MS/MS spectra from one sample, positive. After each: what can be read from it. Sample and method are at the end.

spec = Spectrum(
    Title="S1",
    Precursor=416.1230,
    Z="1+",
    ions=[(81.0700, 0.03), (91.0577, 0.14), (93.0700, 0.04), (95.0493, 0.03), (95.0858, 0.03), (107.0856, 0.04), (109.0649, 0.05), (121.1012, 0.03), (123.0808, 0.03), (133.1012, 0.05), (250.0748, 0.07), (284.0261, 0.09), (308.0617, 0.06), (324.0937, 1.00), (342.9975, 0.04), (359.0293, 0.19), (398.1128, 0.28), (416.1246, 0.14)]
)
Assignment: Mass differences fit H2O to 398.1128. Small ions: 109.0649 C7H9O+. Retention 545 s.

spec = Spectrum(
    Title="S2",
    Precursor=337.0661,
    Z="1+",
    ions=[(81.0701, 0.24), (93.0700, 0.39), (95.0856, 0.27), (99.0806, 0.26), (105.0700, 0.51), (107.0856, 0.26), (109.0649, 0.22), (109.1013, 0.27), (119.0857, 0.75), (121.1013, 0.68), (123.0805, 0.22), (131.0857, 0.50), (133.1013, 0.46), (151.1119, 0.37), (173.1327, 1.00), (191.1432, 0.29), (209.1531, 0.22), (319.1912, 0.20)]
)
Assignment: Candidate ion formulas, none certain: C14H18BrN4O+, score 0.09. Small ions: 131.0857 C10H11+, 123.0805 C8H11O+, 121.1013 C9H13+, 119.0857 C9H11+, 109.1013 C8H13+, 109.0649 C7H9O+, 107.0856 C8H11+, 105.0700 C8H9+, 99.0806 C6H11O+, 95.0856 C7H11+, 93.0700 C7H9+, 81.0701 C6H9+. Retention 545 s.

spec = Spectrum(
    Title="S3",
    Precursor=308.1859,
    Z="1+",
    ions=[(95.0855, 0.13, "C7H11+"), (99.0805, 0.12, "C6H11O+"), (105.0336, 0.17, "C7H5O+"), (109.0648, 0.20, "C7H9O+"), (120.0810, 0.14), (121.1012, 0.13, "C9H13+"), (145.1013, 0.14), (161.0601, 0.15, "C10H9O2+"), (193.0861, 0.45, "C11H13O3+"), (205.1584, 0.13, "C14H21O+"), (231.1383, 0.13, "C15H19O2+ (loss of C2H7NO2)"), (245.1540, 0.21, "C16H21O2+ (loss of CH5NO2)"), (255.1744, 0.13), (273.1498, 0.27), (273.1860, 0.42), (290.2356, 0.13), (291.1604, 1.00), (291.1964, 0.22)]
)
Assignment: Likely formula C17H22O4 ([M+NH4]+, ion C17H26NO4+). Retention 546 s.

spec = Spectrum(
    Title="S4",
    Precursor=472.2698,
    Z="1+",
    ions=[(93.0700, 0.19, "C7H9+"), (95.0492, 0.39, "C6H7O+"), (107.0855, 0.18, "C8H11+"), (119.0857, 0.26, "C9H11+"), (121.0648, 0.18, "C8H9O+"), (135.0805, 0.18, "C9H11O+"), (143.0857, 0.55, "C11H11+"), (157.1014, 0.40, "C12H13+"), (161.0959, 0.18, "C11H13O+"), (169.1013, 0.21, "C13H13+"), (189.1279, 0.21, "C13H17O+"), (195.1171, 0.20, "C15H15+"), (197.1328, 0.38, "C15H17+"), (211.1483, 0.64, "C16H19+"), (221.1335, 0.17, "C17H17+"), (224.1194, 0.22, "C16H16O+•"), (239.1434, 1.00, "C17H19O+"), (256.1694, 0.27, "C17H22NO+")]
)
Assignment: Best ion formula, uncertain: C27H38NO6+. Retention 546 s.

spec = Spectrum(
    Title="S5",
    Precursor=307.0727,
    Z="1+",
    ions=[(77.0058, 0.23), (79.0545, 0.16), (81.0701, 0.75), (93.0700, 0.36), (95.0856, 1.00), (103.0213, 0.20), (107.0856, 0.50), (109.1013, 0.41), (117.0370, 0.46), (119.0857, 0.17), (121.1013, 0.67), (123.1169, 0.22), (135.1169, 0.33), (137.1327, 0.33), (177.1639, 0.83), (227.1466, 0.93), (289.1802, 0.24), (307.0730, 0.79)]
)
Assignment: Small ions: 121.1013 C9H13+, 119.0857 C9H11+, 109.1013 C8H13+, 107.0856 C8H11+, 95.0856 C7H11+, 93.0700 C7H9+, 81.0701 C6H9+, 79.0545 C6H7+. Retention 550 s.

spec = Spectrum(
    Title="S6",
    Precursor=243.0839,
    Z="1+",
    ions=[(81.0701, 0.02), (95.0856, 0.02), (105.0700, 0.02), (107.0857, 0.01), (143.0855, 0.01), (145.1013, 0.01), (157.1015, 0.01), (169.1007, 0.02), (183.1167, 0.03), (197.1326, 0.03), (201.1273, 0.02), (211.0576, 0.11, "C14H11S+ (loss of CH4O)"), (215.1439, 0.02), (225.0730, 0.01), (225.1284, 0.04), (226.0812, 1.00, "C15H14S+•"), (228.0605, 0.02), (243.0839, 0.70, "C15H15OS+ precursor")]
)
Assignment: Likely formula C15H14OS ([M+H]+, ion C15H15OS+). Retention 554 s.
Structure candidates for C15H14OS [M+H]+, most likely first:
  9,9-dimethylthioxanthene 10-oxide, CC1(C)c2ccccc2S(=O)c2ccccc21 (0.10)
  2,7-dimethyl-9H-thioxanthene 10-oxide, Cc1ccc2c(c1)Cc1cc(C)ccc1S2=O (0.07)
  2-ethyl-8-methyldibenzothiophene 5-oxide, CCc1ccc2c(c1)-c1cc(C)ccc1S2=O (0.04)
  1,2-dimethyl-9H-thioxanthene 10-oxide, Cc1ccc2c(c1C)Cc1ccccc1S2=O (0.04)
  none of these (0.75)

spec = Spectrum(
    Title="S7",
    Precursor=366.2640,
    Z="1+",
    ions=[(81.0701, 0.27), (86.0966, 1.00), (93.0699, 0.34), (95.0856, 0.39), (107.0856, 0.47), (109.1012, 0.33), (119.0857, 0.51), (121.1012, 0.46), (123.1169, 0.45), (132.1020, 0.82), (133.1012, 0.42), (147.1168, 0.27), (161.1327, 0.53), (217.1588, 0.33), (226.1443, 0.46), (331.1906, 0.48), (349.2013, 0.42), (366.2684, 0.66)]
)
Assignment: Candidate ion formulas, none certain: C21H36NO4+, score 0.85. If C21H36NO4+: main product ions: 226.1443 C12H20NO3+, 217.1588 C15H21O+, 161.1327 C12H17+, 147.1168 C11H15+, 123.1169 C9H15+, 121.1012 C9H13+, 119.0857 C9H11+, 109.1012 C8H13+, 107.0856 C8H11+, 95.0856 C7H11+, 93.0699 C7H9+, 81.0701 C6H9+. Retention 554 s.

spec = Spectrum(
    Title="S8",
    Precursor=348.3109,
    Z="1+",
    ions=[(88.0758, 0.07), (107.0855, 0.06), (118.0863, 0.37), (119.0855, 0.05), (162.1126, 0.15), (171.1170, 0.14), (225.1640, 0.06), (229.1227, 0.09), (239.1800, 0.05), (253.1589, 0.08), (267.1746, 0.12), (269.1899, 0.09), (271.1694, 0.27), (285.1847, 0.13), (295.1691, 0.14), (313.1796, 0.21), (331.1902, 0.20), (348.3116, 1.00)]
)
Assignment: The ion is C19H42NO4+. A better scan would help confirm this. Retention 556 s.

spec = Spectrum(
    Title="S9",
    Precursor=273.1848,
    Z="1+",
    ions=[(111.0442, 0.30, "C6H7O2+"), (119.0858, 0.20, "C9H11+"), (145.1013, 0.23), (153.1277, 0.19, "C10H17O+"), (157.1011, 0.20, "C12H13+"), (163.1119, 0.36, "C11H15O+"), (171.1170, 0.24, "C13H15+"), (173.0963, 0.21, "C12H13O+"), (181.1222, 0.32, "C11H17O2+ (loss of C7H8)"), (191.1067, 0.44, "C12H15O2+ (loss of C6H10)"), (209.1172, 0.20), (213.1277, 0.21, "C15H17O+ (loss of C3H8O)"), (215.1430, 0.22, "C15H19O+ (loss of C3H6O)"), (227.1263, 0.44), (231.1744, 0.18, "C16H23O+ (loss of C2H2O)"), (255.1382, 0.27), (255.1748, 0.23, "C18H23O+ (loss of H2O)"), (273.1853, 1.00, "C18H25O2+ precursor")]
)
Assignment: The ion is C18H25O2+. Retention 557 s.

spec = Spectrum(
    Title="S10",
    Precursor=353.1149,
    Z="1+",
    ions=[(81.0700, 0.07, "C6H9+"), (93.0700, 0.08, "C7H9+"), (95.0492, 0.06, "C6H7O+"), (95.0856, 0.09, "C7H11+"), (103.0754, 1.00, "C5H11O2+"), (107.0855, 0.08, "C8H11+"), (109.1013, 0.09, "C8H13+"), (119.0856, 0.07, "C9H11+"), (121.1012, 0.09, "C9H13+"), (133.1012, 0.08), (145.1012, 0.05), (147.1170, 0.06, "C11H15+"), (149.1326, 0.06, "C11H17+"), (159.1172, 0.05, "C12H15+"), (251.0470, 0.16, "C12H12O4P+"), (275.2360, 0.07), (293.2472, 0.13), (307.2109, 0.11)]
)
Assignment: Best ion formula, uncertain: C17H22O6P+. Class: Organic phosphoric acids and derivatives. A better scan would help confirm this. Retention 557 s.
Structure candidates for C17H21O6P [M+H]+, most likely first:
  COCCOCCOP(=O)(Oc1ccccc1)Oc1ccccc1 (in silico) (0.12)
  none of these (0.88)

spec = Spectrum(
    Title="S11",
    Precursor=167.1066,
    ions=[(79.0545, 0.15, "C6H7+ (loss of C4H8O2)"), (81.0701, 0.15, "C6H9+ (loss of C4H6O2)"), (84.9598, 1.00), (85.0649, 0.06, "C5H9O+ (loss of C5H6O)"), (91.0543, 0.11, "C7H7+ (loss of C3H8O2)"), (93.0700, 0.12, "C7H9+ (loss of C3H6O2)"), (97.0649, 0.06, "C6H9O+ (loss of C4H6O)"), (102.9703, 0.20), (105.0699, 0.07, "C8H9+ (loss of C2H6O2)"), (107.0856, 0.74, "C8H11+ (loss of C2H4O2)"), (109.0649, 0.71, "C7H9O+ (loss of C3H6O)"), (120.9809, 0.10), (121.1012, 0.23, "C9H13+ (loss of CH2O2)"), (123.0805, 0.08, "C8H11O+ (loss of C2H4O)"), (131.0856, 0.19, "C10H11+ (loss of 2 H2O)"), (143.9969, 0.05), (149.0962, 0.46, "C10H13O+ (loss of H2O)"), (167.1069, 0.28, "C10H15O2+ precursor")]
)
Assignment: The ion is C10H15O2+. Retention 558 s.

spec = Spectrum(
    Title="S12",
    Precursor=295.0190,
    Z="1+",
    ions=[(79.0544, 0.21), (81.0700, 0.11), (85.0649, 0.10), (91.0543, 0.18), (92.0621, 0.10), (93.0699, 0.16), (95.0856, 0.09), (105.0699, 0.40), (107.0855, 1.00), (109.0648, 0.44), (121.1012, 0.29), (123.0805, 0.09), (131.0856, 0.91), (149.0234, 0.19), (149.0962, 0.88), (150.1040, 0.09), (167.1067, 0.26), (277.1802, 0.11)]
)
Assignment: Small ions: 93.0699 C7H9+, 91.0543 C7H7+, 85.0649 C5H9O+, 81.0700 C6H9+, 79.0544 C6H7+. Often a marker: 91.0543 (benzyl or tropylium); isomers are possible. Retention 559 s.

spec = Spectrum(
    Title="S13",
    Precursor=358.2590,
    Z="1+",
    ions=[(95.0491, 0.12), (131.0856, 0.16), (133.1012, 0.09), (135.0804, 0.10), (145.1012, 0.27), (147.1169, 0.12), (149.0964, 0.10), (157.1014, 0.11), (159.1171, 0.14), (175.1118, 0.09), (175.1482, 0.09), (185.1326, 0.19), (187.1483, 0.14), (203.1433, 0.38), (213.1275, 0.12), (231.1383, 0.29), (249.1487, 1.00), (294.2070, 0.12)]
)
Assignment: Best ion formula, uncertain: C19H36NO5+. A better scan would help confirm this. Retention 559 s.

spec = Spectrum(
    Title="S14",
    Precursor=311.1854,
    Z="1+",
    ions=[(95.0856, 0.02), (103.0754, 0.03), (107.0855, 0.02), (109.1013, 0.02), (111.0441, 0.04, "C6H7O2+"), (121.1012, 0.02), (125.0598, 0.02), (153.0547, 0.09, "C8H9O3+"), (181.0497, 0.04, "C9H9O4+"), (181.1221, 0.03), (191.1066, 0.05, "C12H15O2+"), (199.0737, 0.02), (209.1173, 1.00, "C12H17O3+"), (219.1015, 0.02), (237.1123, 0.83, "C13H17O4+ (loss of C4H10O)"), (255.1229, 0.15, "C13H19O5+ (loss of C4H8)"), (293.1758, 0.07, "C17H25O4+ (loss of H2O)"), (311.1871, 0.04, "C17H27O5+ precursor")]
)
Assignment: Likely formula C17H26O5 ([M+H]+, ion C17H27O5+). Retention 563 s.

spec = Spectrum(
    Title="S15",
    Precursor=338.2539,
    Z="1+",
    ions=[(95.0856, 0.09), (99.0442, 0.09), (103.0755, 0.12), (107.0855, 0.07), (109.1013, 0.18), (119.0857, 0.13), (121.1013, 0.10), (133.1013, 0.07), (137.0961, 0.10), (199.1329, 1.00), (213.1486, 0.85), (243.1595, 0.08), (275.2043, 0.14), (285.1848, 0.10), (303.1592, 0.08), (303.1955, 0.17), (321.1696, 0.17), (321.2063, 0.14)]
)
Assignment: Likely formula C16H32O6 ([M+NH4]+, ion C16H36NO6+). Some main peaks are unassigned, so the spectrum may be mixed. Retention 563 s.

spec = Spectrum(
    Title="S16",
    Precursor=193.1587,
    ions=[(81.0701, 0.11, "C6H9+"), (91.0543, 0.08, "C7H7+"), (93.0699, 0.16, "C7H9+"), (95.0856, 0.16, "C7H11+ (loss of C6H10O)"), (105.0700, 0.13, "C8H9+ (loss of C5H12O)"), (107.0856, 0.13, "C8H11+ (loss of C5H10O)"), (109.0648, 0.07, "C7H9O+ (loss of C6H12)"), (109.1013, 0.09, "C8H13+ (loss of C5H8O)"), (119.0493, 0.56), (119.0856, 0.21, "C9H11+ (loss of C4H10O)"), (120.0526, 1.00), (121.1012, 0.06, "C9H13+ (loss of C4H8O)"), (133.1013, 0.27), (135.1169, 0.27, "C10H15+ (loss of C3H6O)"), (147.1169, 0.15, "C11H15+ (loss of C2H6O)"), (175.1128, 0.07), (175.1482, 0.38, "C13H19+ (loss of H2O)"), (193.1587, 0.26, "C13H21O+ precursor")]
)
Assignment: The ion is C13H21O+. May be an in-source fragment. Retention 566 s.

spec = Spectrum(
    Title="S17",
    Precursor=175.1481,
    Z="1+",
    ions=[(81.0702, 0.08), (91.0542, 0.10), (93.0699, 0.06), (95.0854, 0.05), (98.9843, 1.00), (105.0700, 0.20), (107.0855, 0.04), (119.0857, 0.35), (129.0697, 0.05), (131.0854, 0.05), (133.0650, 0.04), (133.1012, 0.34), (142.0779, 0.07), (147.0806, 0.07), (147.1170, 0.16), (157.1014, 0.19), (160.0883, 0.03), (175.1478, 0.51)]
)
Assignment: The ion is C13H19+. Retention 566 s.

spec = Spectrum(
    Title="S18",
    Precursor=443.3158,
    ions=[(81.0701, 0.68, "C6H9+"), (93.0700, 0.66, "C7H9+"), (95.0856, 0.61, "C7H11+"), (105.0700, 0.56, "C8H9+"), (107.0856, 1.00, "C8H11+"), (109.0649, 0.40, "C7H9O+"), (109.1013, 0.48, "C8H13+"), (119.0857, 0.64, "C9H11+"), (121.1013, 0.52, "C9H13+"), (133.1013, 0.97), (145.1014, 0.72), (157.1014, 0.48, "C12H13+"), (159.1171, 0.42, "C12H15+"), (171.1169, 0.57, "C13H15+"), (187.1483, 0.61, "C14H19+"), (188.1517, 0.58), (425.3077, 0.77), (443.3162, 0.54, "C28H43O4+ precursor")]
)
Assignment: Likely formula C28H42O4 ([M+H]+, ion C28H43O4+). Retention 568 s.

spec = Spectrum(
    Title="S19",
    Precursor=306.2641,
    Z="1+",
    ions=[(81.0702, 0.04), (95.0856, 0.04, "C7H11+"), (107.0857, 0.03), (109.0649, 0.03), (109.1013, 0.03), (119.0856, 0.03), (121.1014, 0.03), (133.1009, 0.03), (145.1225, 1.00, "C8H17O2+"), (171.1165, 0.02), (229.1591, 0.02), (243.1395, 0.03), (243.1750, 0.04), (271.1700, 0.10), (288.1671, 0.03), (288.2011, 0.04), (289.1808, 0.13), (289.2368, 0.05, "C16H33O4+ (loss of NH3)")]
)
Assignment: Best ion formula, uncertain: C16H36NO4+. Retention 569 s.

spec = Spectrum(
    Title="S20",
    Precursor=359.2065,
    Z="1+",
    ions=[(81.0701, 0.27, "C6H9+"), (91.0581, 0.21), (93.0699, 0.27, "C7H9+"), (95.0856, 0.34, "C7H11+"), (105.0698, 0.26, "C8H9+"), (107.0856, 0.30, "C8H11+"), (109.1012, 0.27, "C8H13+"), (119.0856, 0.30, "C9H11+"), (121.1012, 0.21, "C9H13+"), (129.0182, 1.00, "C5H5O4+"), (133.1010, 0.28), (139.0026, 0.50), (145.1011, 0.27), (147.1167, 0.23, "C11H15+"), (157.0133, 0.95, "C6H5O5+"), (157.1010, 0.22, "C12H13+"), (185.0814, 0.38, "C9H13O4+"), (341.2133, 0.32)]
)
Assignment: Likely formula C18H30O7 ([M+H]+, ion C18H31O7+). Class: Carboxylic acids and derivatives. Retention 572 s.

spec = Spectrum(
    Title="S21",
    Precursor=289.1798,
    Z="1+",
    ions=[(81.0700, 0.22, "C6H9+"), (85.1014, 0.31, "C6H13+"), (95.0856, 0.28, "C7H11+"), (107.0856, 0.21, "C8H11+"), (109.1012, 0.25, "C8H13+"), (113.0961, 0.34, "C7H13O+"), (119.0856, 0.21, "C9H11+"), (145.1013, 0.27), (159.1170, 0.25, "C12H15+"), (161.0963, 0.22, "C11H13O+"), (171.1169, 0.44, "C13H15+"), (183.1169, 0.23, "C14H15+"), (183.1744, 0.70), (189.1276, 0.20, "C13H17O+"), (229.1586, 0.30, "C16H21O+ (loss of C2H4O2)"), (243.1746, 0.21, "C17H23O+ (loss of CH2O2)"), (271.1694, 0.60, "C18H23O2+ (loss of H2O)"), (289.1799, 1.00, "C18H25O3+ precursor")]
)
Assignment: The ion is C18H25O3+. Retention 574 s.

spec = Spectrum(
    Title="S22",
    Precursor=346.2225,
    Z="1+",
    ions=[(81.0701, 0.49, "C6H9+"), (91.0543, 0.53, "C7H7+"), (93.0699, 0.37, "C7H9+"), (95.0856, 0.45, "C7H11+"), (105.0699, 0.33, "C8H9+"), (107.0856, 0.48, "C8H11+"), (109.0646, 0.37, "C7H9O+"), (109.1014, 0.37, "C8H13+"), (119.0856, 0.34, "C9H11+"), (121.1013, 0.28, "C9H13+"), (133.1013, 0.27), (211.2058, 1.00, "C14H27O+"), (240.2690, 0.58), (265.1599, 0.27), (283.1688, 0.48), (284.2945, 0.37), (311.1644, 0.77), (329.1750, 0.82)]
)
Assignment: Likely formula C17H28O6 ([M+NH4]+, ion C17H32NO6+). A better scan would help confirm this. Retention 575 s.

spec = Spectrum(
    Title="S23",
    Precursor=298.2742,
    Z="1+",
    ions=[(81.0701, 0.90, "C6H9+"), (83.0857, 0.68, "C6H11+"), (95.0856, 0.96, "C7H11+"), (97.1013, 0.68, "C7H13+"), (101.0598, 0.40, "C5H9O2+"), (105.0335, 0.47), (109.1013, 0.64, "C8H13+"), (111.1169, 0.36, "C8H15+"), (121.1012, 0.31, "C9H13+"), (123.1169, 0.34, "C9H15+"), (133.1012, 0.35), (147.1170, 0.31, "C11H15+"), (155.1431, 0.32, "C10H19O+"), (161.1326, 0.27, "C12H17+"), (163.0755, 1.00), (245.2265, 0.51, "C18H29+ (loss of 2 H2O + NH3)"), (263.2371, 0.44, "C18H31O+ (loss of H2O + NH3)"), (281.2474, 0.27, "C18H33O2+ (loss of NH3)")]
)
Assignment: The ion is C18H36NO2+. Retention 575 s.

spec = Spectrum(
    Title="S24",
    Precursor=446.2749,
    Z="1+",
    ions=[(81.0701, 0.18, "C6H9+"), (93.0698, 0.19, "C7H9+"), (95.0856, 0.17, "C7H11+"), (105.0698, 0.16, "C8H9+"), (107.0856, 0.23, "C8H11+"), (109.1013, 0.18, "C8H13+"), (111.0442, 0.27, "C6H7O2+"), (112.1123, 0.17), (119.0857, 0.19, "C9H11+"), (123.0804, 0.17, "C8H11O+"), (129.0547, 0.30, "C6H9O3+"), (133.1011, 0.17), (147.0658, 0.18, "C6H11O4+"), (183.1024, 0.18, "C10H15O3+"), (201.1120, 0.89, "C10H17O4+"), (401.2181, 0.50, "C20H33O8+ (loss of C2H7N)"), (411.2133, 0.16), (446.2758, 1.00, "C22H40NO8+ precursor")]
)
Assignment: Likely formula C22H36O8 ([M+NH4]+, ion C22H40NO8+). Retention 576 s.

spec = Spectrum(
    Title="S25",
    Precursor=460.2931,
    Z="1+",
    ions=[(81.0701, 0.05, "C6H9+"), (85.1014, 0.12, "C6H13+"), (89.0598, 0.85, "C4H9O2+"), (93.0699, 0.05, "C7H9+"), (95.0856, 0.05, "C7H11+"), (107.0704, 0.06, "C4H11O3+"), (107.0855, 0.05, "C8H11+"), (109.1013, 0.04, "C8H13+"), (119.0856, 0.04, "C9H11+"), (121.1014, 0.04), (133.0860, 0.37), (135.0805, 0.05, "C9H11O+"), (151.0967, 0.05, "C6H15O4+"), (177.1126, 0.10, "C8H17O4+"), (195.1228, 0.34, "C8H19O5+"), (257.2484, 0.06, "C16H33O2+"), (281.0034, 0.05), (363.3108, 1.00, "C20H43O5+ (loss of H3NO3S)")]
)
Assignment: [M+NH4]+ of C20H42O8S; probably CCCCCCCCCCCCOCCOCCOCCOCCOS(=O)(=O)O or a near isomer. Class: Organic sulfuric acids and derivatives. Retention 577 s.
Structure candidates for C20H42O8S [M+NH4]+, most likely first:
  CCCCCCCCCCCCOCCOCCOCCOCCOS(=O)(=O)O (0.73)
  none of these (0.27)

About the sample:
Source given for the study: environmental samples
Instrument: Q Exactive
Study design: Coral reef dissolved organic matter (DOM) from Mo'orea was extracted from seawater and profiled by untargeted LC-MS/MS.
Method: Q Exactive LC-MS/MS, PPL extract
Material: seawater DOM (PPL extract)
Setting: coral reef, Mo'orea
Study: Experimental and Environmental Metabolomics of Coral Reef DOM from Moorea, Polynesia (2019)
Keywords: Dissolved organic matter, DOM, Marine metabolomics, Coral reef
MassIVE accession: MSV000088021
